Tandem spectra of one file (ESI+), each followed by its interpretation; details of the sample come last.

{"title": 1, "parent_mz": 565.5666, "peaks": {"565.566": [1.00, "C36H73N2O2+ precursor"],"310.311": [0.24, "C20H40NO+"],"282.279": [0.23, "C18H36NO+"],"327.337": [0.20, "C20H43N2O+"],"299.306": [0.18, "C18H39N2O+"],"281.295": [0.13, "C18H37N2+"],"309.326": [0.12, "C20H41N2+"],"547.556": [0.04, "C36H71N2O+ loss of H2O"],"450.537": 0.02,"265.313": 0.02}}
Result: [M+H]+ of C36H72N2O2; probably N-[2-(hexadecanoylamino)ethyl]octadecanamide, CCCCCCCCCCCCCCCCCC(=O)NCCNC(=O)CCCCCCCCCCCCCCC or a near isomer. (p = 0.72). Elutes at 17.7 min. CE 21.
Chance of each structure for C36H72N2O2 [M+H]+: N-[2-(hexadecanoylamino)ethyl]octadecanamide, CCCCCCCCCCCCCCCCCC(=O)NCCNC(=O)CCCCCCCCCCCCCCC, p=72%; none of these, p=28%

{"title": 2, "parent_mz": 532.3987, "peaks": {"142.123": [1.00, "C8H16NO+"],"100.010": 0.33,"97.949": 0.33,"472.106": 0.32,"181.001": 0.31,"64.977": 0.29}}
Result: Tentative composition C32H54NO5+. A better scan would help confirm this. (p = 0.84) The spectrum may be mixed. Elutes at 17.7 min. CE 21.

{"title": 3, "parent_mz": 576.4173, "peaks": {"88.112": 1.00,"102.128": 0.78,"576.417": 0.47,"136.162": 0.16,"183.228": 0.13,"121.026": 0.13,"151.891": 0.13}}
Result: No annotation. Elutes at 17.7 min. CE 21.

{"title": 4, "parent_mz": 200.2010, "peaks": {"200.201": [1.00, "C12H26NO+ precursor"],"140.143": [0.35, "C9H18N+ loss of C3H8O"],"168.175": 0.01}}
Result: Ion C12H26NO+, likely [M+H]+ of C12H25NO; structure open. (p = 0.76). Elutes at 17.8 min. CE 21.

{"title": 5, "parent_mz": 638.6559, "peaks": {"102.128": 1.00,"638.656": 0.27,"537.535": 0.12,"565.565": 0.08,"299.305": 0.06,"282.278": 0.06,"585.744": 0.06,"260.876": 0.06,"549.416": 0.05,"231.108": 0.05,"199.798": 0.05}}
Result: Ranked ion formulas (unconfirmed): C40H84N3O2+, score 0.21. Elutes at 17.8 min. CE 21.

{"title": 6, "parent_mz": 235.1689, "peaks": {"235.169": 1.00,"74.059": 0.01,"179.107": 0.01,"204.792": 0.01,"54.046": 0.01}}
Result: Tentative composition C15H23O2+. A better scan would help confirm this. Elutes at 17.8 min. CE 21.

{"title": 7, "parent_mz": 492.4045, "peaks": {"102.128": [1.00, "C6H16N+"],"492.403": [0.10, "C30H54NO4+ precursor"],"85.101": [0.04, "C6H13+"],"394.199": 0.02,"317.932": 0.01,"382.921": 0.01,"97.028": 0.01,"273.195": 0.01,"223.080": 0.01,"91.115": 0.01,"53.039": 0.01,"181.101": 0.01}}
Result: Tentative composition C30H54NO4+. (p = 0.51). Elutes at 17.8 min. CE 21.

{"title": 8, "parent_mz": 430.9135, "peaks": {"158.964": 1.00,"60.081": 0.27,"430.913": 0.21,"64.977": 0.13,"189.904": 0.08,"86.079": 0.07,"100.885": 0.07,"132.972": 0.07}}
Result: Reads as inorganic or metal-containing ion. A better scan would help confirm this. (p = 0.78) The spectrum may be mixed. Elutes at 17.8 min. CE 21.

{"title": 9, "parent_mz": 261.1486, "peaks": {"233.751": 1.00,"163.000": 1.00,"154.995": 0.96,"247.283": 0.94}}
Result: Composition C16H21O3+; not identified further. Another ion of the same compound would help confirm this. Elutes at 17.8 min. CE 21.

{"title": 10, "parent_mz": 279.1590, "peaks": {"149.023": [1.00, "C8H5O3+ loss of C8H18O"],"167.034": [0.38, "C8H7O4+ loss of C8H16"],"71.086": [0.08, "C5H11+"],"57.070": [0.06, "C4H9+"],"279.159": [0.05, "C16H23O4+ precursor"],"209.081": 0.01,"191.070": 0.01,"59.049": 0.01}}
Result: [M+H]+ of C16H22O4; best candidate, uncertain: MEHP, CCCCC(CC)COC(=O)c1ccccc1C(=O)O. (p = 0.67). Elutes at 17.8 min. CE 21.
Chance of each structure for C16H22O4 [M+H]+: MEHP, CCCCC(CC)COC(=O)c1ccccc1C(=O)O, p=67%; Octyl hydrogen phthalate, CCCCCCCCOC(=O)c1ccccc1C(=O)O, p=4%; none of these, p=29%

{"title": 11, "parent_mz": 338.3417, "peaks": {"338.342": [1.00, "C22H44NO+ precursor"],"256.264": [0.08, "C16H34NO+ loss of C6H10"],"321.315": [0.01, "C22H41O+ loss of NH3"],"95.086": [0.01, "C7H11+"],"303.305": [0.01, "C22H39+ loss of H2O + NH3"]}}
Result: Ion C22H44NO+, likely [M+H]+ of C22H43NO; structure open. (p = 0.75). Elutes at 17.8 min. CE 21.
Chance of each structure for C22H43NO [M+H]+: N-cyclohexylhexadecanamide, CCCCCCCCCCCCCCCC(=O)NC1CCCCC1, p=11%; none of these, p=89%

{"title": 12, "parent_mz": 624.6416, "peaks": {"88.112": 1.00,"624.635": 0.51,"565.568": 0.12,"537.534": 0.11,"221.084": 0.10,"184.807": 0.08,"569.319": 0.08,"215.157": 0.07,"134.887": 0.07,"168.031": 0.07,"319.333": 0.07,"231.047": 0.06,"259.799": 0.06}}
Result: Neutral losses: C3H9N to 565.568. Elutes at 17.8 min. CE 21.

{"title": 13, "parent_mz": 226.2168, "peaks": {"226.217": [1.00, "C14H28NO+ precursor"],"126.128": [0.08, "C8H16N+ loss of C6H12O"],"86.097": [0.06, "C5H12N+ loss of C9H16O"],"154.159": [0.04, "C10H20N+ loss of C4H8O"],"100.112": [0.03, "C6H14N+ loss of C8H14O"],"166.159": [0.03, "C11H20N+ loss of C3H8O"],"184.169": [0.03, "C11H22NO+ loss of C3H6"],"101.115": 0.02,"139.882": 0.02,"128.167": 0.02,"123.946": 0.02}}
Result: Tentative composition C14H28NO+. (p = 0.84) The spectrum may be mixed. Elutes at 17.8 min. CE 21.

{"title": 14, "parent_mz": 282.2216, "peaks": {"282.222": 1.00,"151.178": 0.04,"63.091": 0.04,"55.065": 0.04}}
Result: Tentative composition C20H28N+. Elutes at 17.8 min. CE 21.

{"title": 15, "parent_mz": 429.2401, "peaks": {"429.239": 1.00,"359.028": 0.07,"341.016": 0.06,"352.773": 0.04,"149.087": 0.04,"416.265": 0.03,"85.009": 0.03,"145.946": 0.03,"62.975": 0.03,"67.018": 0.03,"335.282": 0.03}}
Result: Reads as siloxane background ion. A better scan would help confirm this. (p = 0.93). Elutes at 17.8 min. CE 21.

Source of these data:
Sample origin: Homo sapiens; human cytomegalovirus
Mass spectrometer: Thermo Orbitrap Exploris 240
Strain: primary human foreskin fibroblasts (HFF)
Method: positive mode, reversed phase C18
Time: 72 hours post infection
Material: cultured primary fibroblast cells
Treatment: HCMV infection with vehicle (water)
This injection: dna synthesis inhibtor: H20 Time
Dataset: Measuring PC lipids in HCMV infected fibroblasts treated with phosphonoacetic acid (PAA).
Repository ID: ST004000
